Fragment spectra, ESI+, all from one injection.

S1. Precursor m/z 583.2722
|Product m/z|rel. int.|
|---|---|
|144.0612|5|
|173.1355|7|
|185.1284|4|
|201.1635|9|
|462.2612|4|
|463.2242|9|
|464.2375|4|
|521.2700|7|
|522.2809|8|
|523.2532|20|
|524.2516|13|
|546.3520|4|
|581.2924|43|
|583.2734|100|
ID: No confident match or formula. Retention time: 5.5 min.

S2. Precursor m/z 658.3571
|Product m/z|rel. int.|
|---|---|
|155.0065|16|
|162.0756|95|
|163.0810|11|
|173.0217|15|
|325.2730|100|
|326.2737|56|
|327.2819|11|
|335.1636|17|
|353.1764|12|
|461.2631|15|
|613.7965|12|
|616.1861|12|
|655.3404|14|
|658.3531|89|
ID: No annotation. Retention time: 5.6 min.

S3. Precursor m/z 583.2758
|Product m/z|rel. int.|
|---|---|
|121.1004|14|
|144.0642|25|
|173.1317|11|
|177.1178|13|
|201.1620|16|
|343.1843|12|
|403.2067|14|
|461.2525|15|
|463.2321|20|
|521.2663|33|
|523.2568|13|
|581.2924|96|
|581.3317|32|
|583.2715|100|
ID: Tentative composition C29H43O12+. A better scan would help confirm this. Retention time: 5.6 min.

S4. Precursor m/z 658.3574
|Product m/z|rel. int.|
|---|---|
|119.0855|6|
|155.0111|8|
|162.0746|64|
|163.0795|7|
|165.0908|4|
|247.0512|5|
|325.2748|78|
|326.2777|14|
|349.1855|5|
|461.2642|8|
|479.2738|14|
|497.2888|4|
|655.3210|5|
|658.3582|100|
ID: Low-mass fragments fit 165.0908 C10H13O2+, 119.0855 C9H11+. Retention time: 5.6 min.

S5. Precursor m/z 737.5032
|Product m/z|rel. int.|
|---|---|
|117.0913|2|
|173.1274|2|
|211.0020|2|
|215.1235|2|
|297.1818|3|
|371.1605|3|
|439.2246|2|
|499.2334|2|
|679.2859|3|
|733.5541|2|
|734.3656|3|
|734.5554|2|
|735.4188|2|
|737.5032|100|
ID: Tentative composition C36H74NaO13+. This ion alone may not settle the call. Retention time: 5.6 min.

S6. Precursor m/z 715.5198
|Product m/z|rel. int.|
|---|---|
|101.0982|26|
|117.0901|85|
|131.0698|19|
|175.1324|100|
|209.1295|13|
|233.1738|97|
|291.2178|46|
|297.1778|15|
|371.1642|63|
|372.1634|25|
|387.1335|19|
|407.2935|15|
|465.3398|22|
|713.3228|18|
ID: [M+H]+ of C36H74O13; best candidate, uncertain: PPG (12), CC(O)COC(C)COC(C)COC(C)COC(C)COC(C)COC(C)COC(C)COC(C)COC(C)COC(C)COC(C)CO. Retention time: 5.6 min.

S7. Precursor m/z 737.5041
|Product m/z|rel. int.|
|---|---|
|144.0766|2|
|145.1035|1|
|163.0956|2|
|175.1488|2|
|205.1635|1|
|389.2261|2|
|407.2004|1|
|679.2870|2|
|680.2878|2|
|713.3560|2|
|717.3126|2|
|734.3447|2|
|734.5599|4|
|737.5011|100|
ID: Tentative composition C36H74NaO13+. This ion alone may not settle the call. Retention time: 5.6 min.

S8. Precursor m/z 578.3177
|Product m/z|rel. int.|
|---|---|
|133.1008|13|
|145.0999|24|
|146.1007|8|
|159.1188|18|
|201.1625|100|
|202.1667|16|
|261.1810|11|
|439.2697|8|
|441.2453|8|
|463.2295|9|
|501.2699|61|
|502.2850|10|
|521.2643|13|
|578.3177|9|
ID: Tentative composition C27H48NO12+. Confidence 0.67. Retention time: 5.7 min.
Annotated peaks: m/z 133.1008 C10H13+; m/z 145.0999 C11H13+; m/z 201.1625 C15H21+; m/z 441.2453 C23H37O8+ loss of C4H11NO4; m/z 463.2295 C25H35O8+ loss of C2H13NO4; m/z 502.2850 C21H44NO12+ loss of C6H4; m/z 578.3177 precursor

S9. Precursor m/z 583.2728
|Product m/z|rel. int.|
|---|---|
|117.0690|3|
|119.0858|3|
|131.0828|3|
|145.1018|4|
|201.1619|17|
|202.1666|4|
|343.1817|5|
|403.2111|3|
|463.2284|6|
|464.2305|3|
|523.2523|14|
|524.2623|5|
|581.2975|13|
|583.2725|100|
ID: Tentative composition C27H44NaO12+. A better scan would help confirm this. Confidence 0.80. Retention time: 5.7 min.
Annotated peaks: m/z 117.0690 C9H9+; m/z 119.0858 C9H11+; m/z 201.1619 C15H21+; m/z 523.2523 C27H39O10+ loss of H5NaO2; m/z 583.2725 precursor

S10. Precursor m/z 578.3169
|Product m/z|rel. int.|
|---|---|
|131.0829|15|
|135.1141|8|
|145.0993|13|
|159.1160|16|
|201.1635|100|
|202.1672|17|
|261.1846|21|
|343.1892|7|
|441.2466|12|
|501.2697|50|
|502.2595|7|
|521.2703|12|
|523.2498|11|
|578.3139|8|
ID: Tentative composition C27H48NO12+. Confidence 0.67. Retention time: 5.7 min.
Annotated peaks: m/z 145.0993 C11H13+; m/z 159.1160 C12H15+; m/z 201.1635 C15H21+; m/z 261.1846 C17H25O2+; m/z 441.2466 C23H37O8+ loss of C4H11NO4; m/z 501.2697 C25H41O10+ loss of C2H7NO2; m/z 502.2595 C24H40NO10+ loss of C3H8O2; m/z 578.3139 precursor

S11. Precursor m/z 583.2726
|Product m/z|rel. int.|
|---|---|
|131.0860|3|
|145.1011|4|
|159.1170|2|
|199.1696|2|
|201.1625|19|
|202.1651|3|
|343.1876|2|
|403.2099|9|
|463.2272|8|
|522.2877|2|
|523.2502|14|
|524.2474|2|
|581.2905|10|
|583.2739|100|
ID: Losses from the precursor: C2H4O2 to 523.2502, C6H12O6 to 403.2099. Low-mass fragments fit 145.1011 C11H13+. Retention time: 5.7 min.

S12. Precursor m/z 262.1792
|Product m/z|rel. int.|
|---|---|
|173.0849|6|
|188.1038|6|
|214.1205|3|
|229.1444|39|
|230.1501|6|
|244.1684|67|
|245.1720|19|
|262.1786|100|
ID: The ion is C16H24NO2+. A better scan would help confirm this. Confidence 0.94. Retention time: 5.7 min.
Annotated peaks: m/z 214.1205 C14H16NO+ loss of C2H8O; m/z 229.1444 C15H19NO+•; m/z 244.1684 C16H22NO+ loss of H2O; m/z 262.1786 precursor

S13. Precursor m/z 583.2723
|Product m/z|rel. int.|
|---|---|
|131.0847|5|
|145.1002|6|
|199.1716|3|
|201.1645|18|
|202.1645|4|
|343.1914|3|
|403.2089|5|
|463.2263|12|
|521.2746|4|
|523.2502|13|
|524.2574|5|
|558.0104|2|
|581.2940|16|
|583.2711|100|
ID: C27H44NaO12+; most likely C27H44O12 as [M+Na]+. No structure assigned. Retention time: 5.7 min.

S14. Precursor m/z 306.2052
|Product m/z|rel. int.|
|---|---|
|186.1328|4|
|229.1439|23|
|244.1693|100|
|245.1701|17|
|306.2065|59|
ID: C18H28NO3+; most likely C18H27NO3 as [M+H]+. No structure assigned. Confidence 0.80. Retention time: 5.7 min.
Annotated peaks: m/z 229.1439 C15H19NO+•; m/z 244.1693 C16H22NO+ loss of C2H6O2; m/z 306.2065 precursor

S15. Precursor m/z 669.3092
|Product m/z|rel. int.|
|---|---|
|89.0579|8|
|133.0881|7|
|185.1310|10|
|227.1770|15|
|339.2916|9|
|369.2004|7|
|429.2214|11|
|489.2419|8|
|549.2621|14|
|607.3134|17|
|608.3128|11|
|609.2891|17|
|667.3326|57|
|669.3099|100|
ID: Tentative composition C31H50NaO14+. A better scan would help confirm this. Retention time: 5.7 min.

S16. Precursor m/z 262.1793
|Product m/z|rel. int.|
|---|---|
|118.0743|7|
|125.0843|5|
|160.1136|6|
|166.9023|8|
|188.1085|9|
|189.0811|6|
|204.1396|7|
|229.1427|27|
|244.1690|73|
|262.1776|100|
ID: Tentative composition C16H24NO2+. Confidence 0.86. Retention time: 5.7 min.
Annotated peaks: m/z 244.1690 C16H22NO+ loss of H2O; m/z 262.1776 precursor
Structure candidates for C16H23NO2 [M+H]+, most likely first: CC1CC2CC(=O)C3CCCN4C(=O)CCC2C34C1 (12%); Acrifoline, CC1CC23C4=CCCN2CCCC3C(O)CC4C1=O (5%); something else (83%)

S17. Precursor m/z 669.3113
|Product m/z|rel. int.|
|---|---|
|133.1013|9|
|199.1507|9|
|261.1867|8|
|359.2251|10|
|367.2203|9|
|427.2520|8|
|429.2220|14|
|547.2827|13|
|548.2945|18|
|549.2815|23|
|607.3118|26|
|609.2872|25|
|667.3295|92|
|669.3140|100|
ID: Losses from the precursor: C2H4O2 to 609.2872. Low-mass fragments fit 133.1013 C10H13+. Retention time: 5.7 min.

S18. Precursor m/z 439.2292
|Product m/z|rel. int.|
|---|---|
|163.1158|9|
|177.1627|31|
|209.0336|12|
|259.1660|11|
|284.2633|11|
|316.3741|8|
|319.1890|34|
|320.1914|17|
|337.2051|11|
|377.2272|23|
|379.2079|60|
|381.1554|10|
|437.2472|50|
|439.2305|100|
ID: Tentative composition C21H36NaO8+. Retention time: 5.7 min.

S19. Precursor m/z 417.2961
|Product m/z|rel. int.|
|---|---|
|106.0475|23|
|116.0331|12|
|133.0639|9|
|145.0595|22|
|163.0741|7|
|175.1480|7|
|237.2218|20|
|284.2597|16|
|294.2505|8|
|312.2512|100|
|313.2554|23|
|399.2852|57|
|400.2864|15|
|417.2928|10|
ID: C21H41N2O6+; most likely C21H40N2O6 as [M+H]+. No structure assigned. A better scan would help confirm this. Confidence 0.85. Retention time: 5.7 min.
Annotated peaks: m/z 116.0331 C4H6NO3+; m/z 133.0639 C9H9O+; m/z 145.0595 C5H9N2O3+; m/z 163.0741 C10H11O2+; m/z 175.1480 C13H19+; m/z 312.2512 C18H34NO3+ loss of C3H7NO3; m/z 399.2852 C21H39N2O5+ loss of H2O; m/z 417.2928 precursor
Structure candidates for C21H40N2O6 [M+H]+, most likely first: CCCCCCCCCCCCCC(O)CC(=O)NCC(=O)NC(CO)C(=O)O (in silico) (13%); CC(C)CCCCCCCCCCC(O)CC(=O)NCC(=O)NC(CO)C(=O)O (in silico) (3%); something else (84%)

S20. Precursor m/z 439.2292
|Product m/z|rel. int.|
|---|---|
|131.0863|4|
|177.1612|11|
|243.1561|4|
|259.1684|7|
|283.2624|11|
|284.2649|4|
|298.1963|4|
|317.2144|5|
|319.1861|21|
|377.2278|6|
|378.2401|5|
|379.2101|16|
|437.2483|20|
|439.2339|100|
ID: Unassigned. Retention time: 5.7 min.

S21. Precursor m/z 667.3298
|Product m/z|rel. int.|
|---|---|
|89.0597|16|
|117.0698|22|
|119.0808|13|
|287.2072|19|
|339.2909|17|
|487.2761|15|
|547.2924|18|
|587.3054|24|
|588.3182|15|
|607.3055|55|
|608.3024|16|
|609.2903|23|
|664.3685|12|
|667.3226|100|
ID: Tentative composition C32H52NaO13+. A better scan would help confirm this. Retention time: 5.7 min.

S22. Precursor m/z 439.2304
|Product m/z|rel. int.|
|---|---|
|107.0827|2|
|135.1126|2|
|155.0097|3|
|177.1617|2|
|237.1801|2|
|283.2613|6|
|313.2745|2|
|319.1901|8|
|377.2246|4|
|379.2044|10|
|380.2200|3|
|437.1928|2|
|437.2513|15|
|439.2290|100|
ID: Tentative composition C21H36NaO8+. A better scan would help confirm this. Confidence 0.82. Retention time: 5.7 min.
Annotated peaks: m/z 177.1617 C13H21+; m/z 237.1801 C13H26NaO2+; m/z 283.2613 C18H35O2+ loss of C3HNaO6; m/z 319.1901 C19H27O4+ loss of C2H9NaO4; m/z 379.2044 C19H32NaO6+ loss of C2H4O2; m/z 439.2290 precursor

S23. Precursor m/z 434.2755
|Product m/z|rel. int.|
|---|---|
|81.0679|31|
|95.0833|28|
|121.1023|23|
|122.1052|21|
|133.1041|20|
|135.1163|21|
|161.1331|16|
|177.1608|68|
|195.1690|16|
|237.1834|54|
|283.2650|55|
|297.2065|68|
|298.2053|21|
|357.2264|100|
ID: The ion is C21H40NO8+. A better scan would help confirm this. Retention time: 5.8 min.

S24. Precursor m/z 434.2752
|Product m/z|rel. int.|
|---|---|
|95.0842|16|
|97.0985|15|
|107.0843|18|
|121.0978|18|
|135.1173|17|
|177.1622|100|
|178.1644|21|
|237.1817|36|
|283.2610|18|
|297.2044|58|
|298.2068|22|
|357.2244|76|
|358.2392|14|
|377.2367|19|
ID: The ion is C21H40NO8+. A better scan would help confirm this. Confidence 0.94. Retention time: 5.8 min.
Annotated peaks: m/z 95.0842 C7H11+; m/z 107.0843 C8H11+; m/z 177.1622 C13H21+; m/z 283.2610 C18H35O2+ loss of C3H5NO6; m/z 297.2044 C17H29O4+ loss of C4H11NO4; m/z 357.2244 C19H33O6+ loss of C2H7NO2

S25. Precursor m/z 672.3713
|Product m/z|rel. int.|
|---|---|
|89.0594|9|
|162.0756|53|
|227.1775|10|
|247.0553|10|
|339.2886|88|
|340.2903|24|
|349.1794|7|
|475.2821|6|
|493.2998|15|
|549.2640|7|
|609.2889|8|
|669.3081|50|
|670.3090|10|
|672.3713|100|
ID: Low-mass fragments fit 89.0594 C4H9O2+. Retention time: 5.8 min.

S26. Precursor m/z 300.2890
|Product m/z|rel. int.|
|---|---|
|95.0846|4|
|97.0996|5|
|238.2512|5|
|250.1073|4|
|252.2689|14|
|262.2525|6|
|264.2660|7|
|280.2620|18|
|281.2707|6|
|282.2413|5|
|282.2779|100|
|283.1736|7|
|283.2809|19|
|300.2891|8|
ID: A weak lead: SPB 18:1;O2, C18H37NO2, [M+H]+. Confidence 0.60. Retention time: 5.8 min.
Annotated peaks: m/z 95.0846 C7H11+; m/z 97.0996 C7H13+; m/z 238.2512 C16H32N+ loss of C2H6O2; m/z 264.2660 C18H34N+ loss of 2 H2O; m/z 282.2779 C18H36NO+ loss of H2O; m/z 300.2891 precursor

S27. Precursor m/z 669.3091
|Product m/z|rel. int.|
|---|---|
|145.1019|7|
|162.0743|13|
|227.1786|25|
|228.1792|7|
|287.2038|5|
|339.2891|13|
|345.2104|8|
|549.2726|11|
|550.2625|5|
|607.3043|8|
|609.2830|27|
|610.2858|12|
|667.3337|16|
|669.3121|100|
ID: Losses from the precursor: C2H4O2 to 609.2830. Retention time: 5.8 min.

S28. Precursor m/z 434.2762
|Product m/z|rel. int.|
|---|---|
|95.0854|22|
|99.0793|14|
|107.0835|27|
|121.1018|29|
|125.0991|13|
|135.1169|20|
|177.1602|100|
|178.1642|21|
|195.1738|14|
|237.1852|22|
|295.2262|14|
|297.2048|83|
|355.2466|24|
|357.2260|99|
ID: Tentative composition C21H40NO8+. A better scan would help confirm this. Confidence 0.84. Retention time: 5.8 min.
Annotated peaks: m/z 95.0854 C7H11+; m/z 99.0793 C6H11O+; m/z 135.1169 C10H15+; m/z 195.1738 C13H23O+; m/z 295.2262 C18H31O3+ loss of C3H9NO5; m/z 297.2048 C17H29O4+ loss of C4H11NO4; m/z 355.2466 C20H35O5+ loss of CH5NO3; m/z 357.2260 C19H33O6+ loss of C2H7NO2

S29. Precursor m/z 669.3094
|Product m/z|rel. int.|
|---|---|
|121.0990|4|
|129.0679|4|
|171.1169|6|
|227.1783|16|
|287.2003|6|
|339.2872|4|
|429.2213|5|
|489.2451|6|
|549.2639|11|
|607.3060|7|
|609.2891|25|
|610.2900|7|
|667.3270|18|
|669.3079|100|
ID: Tentative composition C31H50NaO14+. Confidence 0.71. Retention time: 5.8 min.
Annotated peaks: m/z 227.1783 C17H23+; m/z 287.2003 C19H27O2+; m/z 339.2872 C21H39O3+; m/z 429.2213 C23H34NaO6+; m/z 489.2451 C25H38NaO8+ loss of C6H12O6; m/z 607.3060 C30H48NaO11+ loss of CH2O3; m/z 609.2891 C31H45O12+ loss of H5NaO2; m/z 669.3079 precursor

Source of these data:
Organism: Homo sapiens
Acquired on: maXis impact HD
This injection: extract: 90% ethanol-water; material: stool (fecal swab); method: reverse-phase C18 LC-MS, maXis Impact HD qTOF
Dataset: American Gut Phase 1 - Metabolomics
